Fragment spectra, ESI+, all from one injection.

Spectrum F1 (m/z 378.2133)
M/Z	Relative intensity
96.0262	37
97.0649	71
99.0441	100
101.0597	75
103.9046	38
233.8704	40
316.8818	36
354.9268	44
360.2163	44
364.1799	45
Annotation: Tentative composition C17H32NO8+. This scan alone may not settle the call. Elutes at 4 s.

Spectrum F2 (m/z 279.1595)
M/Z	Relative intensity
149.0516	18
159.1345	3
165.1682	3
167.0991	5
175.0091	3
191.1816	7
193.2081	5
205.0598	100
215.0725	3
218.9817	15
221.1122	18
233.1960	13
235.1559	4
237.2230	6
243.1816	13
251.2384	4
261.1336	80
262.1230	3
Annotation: The ion is C16H23O4+. This scan alone may not settle the call. Some main peaks are unassigned, so the spectrum may be mixed. Elutes at 9 s.

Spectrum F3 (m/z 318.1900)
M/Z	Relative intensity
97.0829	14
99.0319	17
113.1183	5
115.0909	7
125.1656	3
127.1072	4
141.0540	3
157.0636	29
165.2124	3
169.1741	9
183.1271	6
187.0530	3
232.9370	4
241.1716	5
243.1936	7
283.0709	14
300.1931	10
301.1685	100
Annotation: The ion is C15H28NO6+. This scan alone may not settle the call. Some main peaks are unassigned, so the spectrum may be mixed. Elutes at 18 s.

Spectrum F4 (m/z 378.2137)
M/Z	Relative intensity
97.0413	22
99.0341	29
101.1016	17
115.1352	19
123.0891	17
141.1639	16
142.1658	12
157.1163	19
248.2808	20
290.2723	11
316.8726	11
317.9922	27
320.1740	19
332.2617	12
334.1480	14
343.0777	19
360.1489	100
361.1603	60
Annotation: By mass alone: 141.1639 C10H21+. Elutes at 21 s.

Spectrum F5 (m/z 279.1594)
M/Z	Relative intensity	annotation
109.1012	7	C8H13+ loss of C8H10O4
111.0441	10	C6H7O2+ loss of C10H16O2
121.1013	11	C9H13+ loss of C7H10O4
123.0803	13	C8H11O+ loss of C8H12O3
135.0809	6	C9H11O+ loss of C7H12O3
137.0968	8	C9H13O+ loss of C7H10O3
149.0237	42	C8H5O3+ loss of C8H18O
151.1120	6	C10H15O+ loss of C6H8O3
191.1054	12
219.1021	8	C13H15O3+ loss of C3H8O
221.1160	11
233.1152	7
233.1544	8	C15H21O2+ loss of CH2O2
243.1387	9	C16H19O2+ loss of 2 H2O
261.1118	11
261.1484	12	C16H21O3+ loss of H2O
261.1864	8
279.1577	100	C16H23O4+ (precursor)
Annotation: C16H23O4+; most likely C16H22O4 as [M+H]+. No structure assigned. Elutes at 21 s.

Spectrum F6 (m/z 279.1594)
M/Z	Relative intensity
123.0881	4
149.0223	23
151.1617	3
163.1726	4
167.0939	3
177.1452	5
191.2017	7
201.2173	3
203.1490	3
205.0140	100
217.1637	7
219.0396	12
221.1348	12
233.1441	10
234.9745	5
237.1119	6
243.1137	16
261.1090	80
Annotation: The ion is C16H23O4+. This scan alone may not settle the call. Some main peaks are unassigned, so the spectrum may be mixed. Elutes at 23 s.

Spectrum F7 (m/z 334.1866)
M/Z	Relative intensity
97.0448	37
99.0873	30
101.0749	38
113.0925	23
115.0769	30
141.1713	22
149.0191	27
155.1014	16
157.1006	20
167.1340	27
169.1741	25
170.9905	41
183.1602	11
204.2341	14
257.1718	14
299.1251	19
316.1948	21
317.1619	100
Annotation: Not annotated. Elutes at 29 s.

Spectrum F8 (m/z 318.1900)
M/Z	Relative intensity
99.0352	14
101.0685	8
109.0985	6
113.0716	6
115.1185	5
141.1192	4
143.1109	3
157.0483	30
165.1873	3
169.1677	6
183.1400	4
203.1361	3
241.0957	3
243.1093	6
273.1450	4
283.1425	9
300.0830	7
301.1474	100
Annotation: The ion is C15H28NO6+. This scan alone may not settle the call. Some main peaks are unassigned, so the spectrum may be mixed. Elutes at 30 s.

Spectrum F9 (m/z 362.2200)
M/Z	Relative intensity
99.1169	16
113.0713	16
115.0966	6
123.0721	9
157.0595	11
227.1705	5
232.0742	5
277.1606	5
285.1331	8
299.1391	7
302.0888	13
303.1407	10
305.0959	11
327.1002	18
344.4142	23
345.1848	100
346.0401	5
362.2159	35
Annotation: By mass alone: 113.0713 C5H9N2O+, 99.1169 C7H15+. Elutes at 36 s.

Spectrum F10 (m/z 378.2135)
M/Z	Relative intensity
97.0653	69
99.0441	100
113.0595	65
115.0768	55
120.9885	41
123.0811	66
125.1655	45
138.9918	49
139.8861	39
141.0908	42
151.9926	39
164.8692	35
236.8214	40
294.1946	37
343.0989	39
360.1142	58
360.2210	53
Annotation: Tentative composition C17H32NO8+. This scan alone may not settle the call. Elutes at 42 s.

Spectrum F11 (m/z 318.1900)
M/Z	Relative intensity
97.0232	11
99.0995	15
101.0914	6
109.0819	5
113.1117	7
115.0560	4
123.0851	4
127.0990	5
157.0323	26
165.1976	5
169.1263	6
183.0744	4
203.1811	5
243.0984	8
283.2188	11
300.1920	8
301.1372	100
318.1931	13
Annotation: The ion is C15H28NO6+. This scan alone may not settle the call. Some main peaks are unassigned, so the spectrum may be mixed. Elutes at 44 s.

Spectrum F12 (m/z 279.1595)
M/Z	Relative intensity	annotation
99.0441	7	C5H7O2+ loss of C11H16O2
111.0441	8	C6H7O2+ loss of C10H16O2
123.0805	12	C8H11O+ loss of C8H12O3
135.0814	6	C9H11O+ loss of C7H12O3
137.0967	12	C9H13O+ loss of C7H10O3
149.0237	39	C8H5O3+ loss of C8H18O
151.0756	9	C9H11O2+ loss of C7H12O2
177.1260	6
191.1062	9	C12H15O2+ loss of C4H8O2
219.1018	8	C13H15O3+ loss of C3H8O
221.1166	10
233.1547	8	C15H21O2+ loss of CH2O2
243.1397	9
261.1107	8
261.1478	14
261.1862	7
261.2239	8
279.1580	100	C16H23O4+ (precursor)
Annotation: C16H23O4+; most likely C16H22O4 as [M+H]+. No structure assigned. Elutes at 45 s.

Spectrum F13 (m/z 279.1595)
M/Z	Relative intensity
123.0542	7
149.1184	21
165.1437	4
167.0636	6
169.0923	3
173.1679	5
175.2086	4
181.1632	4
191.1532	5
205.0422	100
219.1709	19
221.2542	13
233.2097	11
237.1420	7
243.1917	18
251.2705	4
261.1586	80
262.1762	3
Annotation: The ion is C16H23O4+. This scan alone may not settle the call. Some main peaks are unassigned, so the spectrum may be mixed. Elutes at 46 s.

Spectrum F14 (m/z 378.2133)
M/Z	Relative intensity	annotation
97.0644	80	C6H9O+
99.0442	100	C5H7O2+
113.0598	53	C6H9O2+
115.0755	41	C6H11O2+
123.0798	46	C8H11O+
131.0697	61	C6H11O3+
141.0908	84	C8H13O2+
159.9243	39
164.1044	47
221.8762	42
360.1093	48
Annotation: C17H32NO8+; most likely C17H28O8 as [M+NH4]+. No structure assigned. This scan alone may not settle the call. Elutes at 54 s.
Chance of each structure for C17H28O8 [M+NH4]+: 0.30 C(OCC(COCC1CO1)(COCC1CO1)COCC1CO1)C1CO1; 0.04 CCC(=O)OCC(COC(=O)CC)(COC(=O)CC)COC(=O)CC; 0.66 other

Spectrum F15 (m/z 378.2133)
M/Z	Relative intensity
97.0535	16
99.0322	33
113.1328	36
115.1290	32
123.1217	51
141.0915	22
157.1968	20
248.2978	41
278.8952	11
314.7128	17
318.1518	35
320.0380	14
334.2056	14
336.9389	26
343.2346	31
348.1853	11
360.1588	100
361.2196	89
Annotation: Tentative composition C17H32NO8+. This scan alone may not settle the call. Some main peaks are unassigned, so the spectrum may be mixed. Elutes at 55 s.

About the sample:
Acquired on: LTQ Velos ETD
Run type: pooled QC
Method: lipidomics LC-MS/MS positive mode
Project: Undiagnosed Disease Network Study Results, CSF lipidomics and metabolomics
